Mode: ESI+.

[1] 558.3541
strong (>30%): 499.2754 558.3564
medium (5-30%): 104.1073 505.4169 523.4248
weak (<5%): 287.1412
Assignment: The ion is C27H54NNaO7P+. Another ion of the same compound would help confirm this. RT 135 s.

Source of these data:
Organism: Homo sapiens
Sample metadata: method: QTOF positive mode; material: plasma
Study: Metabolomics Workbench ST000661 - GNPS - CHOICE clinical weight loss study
